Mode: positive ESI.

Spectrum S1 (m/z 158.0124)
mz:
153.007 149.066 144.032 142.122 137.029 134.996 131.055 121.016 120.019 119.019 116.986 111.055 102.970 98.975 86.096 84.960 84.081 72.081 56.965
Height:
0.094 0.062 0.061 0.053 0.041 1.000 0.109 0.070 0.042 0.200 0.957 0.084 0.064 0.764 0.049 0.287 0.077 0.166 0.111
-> Probably not a sample metabolite as such: calcium adduct ion, CaC4H8NO3+. Observed at 0.3 min.

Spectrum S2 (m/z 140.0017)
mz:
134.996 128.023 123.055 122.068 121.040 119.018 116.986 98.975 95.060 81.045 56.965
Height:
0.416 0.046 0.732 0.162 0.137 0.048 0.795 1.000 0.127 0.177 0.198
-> Reads as inorganic or metal-containing ion. Observed at 0.3 min.

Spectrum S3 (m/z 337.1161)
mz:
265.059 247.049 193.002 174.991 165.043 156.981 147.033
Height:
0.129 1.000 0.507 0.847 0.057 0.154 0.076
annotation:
[C13H10N2NaO3+] [C13H8N2NaO2+] - - - - -
-> Ion formula probably C17H18N2NaO4+. This ion alone may not settle the call. Observed at 0.4 min.

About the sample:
Organism: Homo sapiens
Mass spectrometer: Q Exactive
Study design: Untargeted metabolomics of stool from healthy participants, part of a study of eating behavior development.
Material: stool
Method: C18 RP-UHPLC, Q Exactive, positive mode
Extract: ethanol-water (9:1)
Clinical group: healthy
Study: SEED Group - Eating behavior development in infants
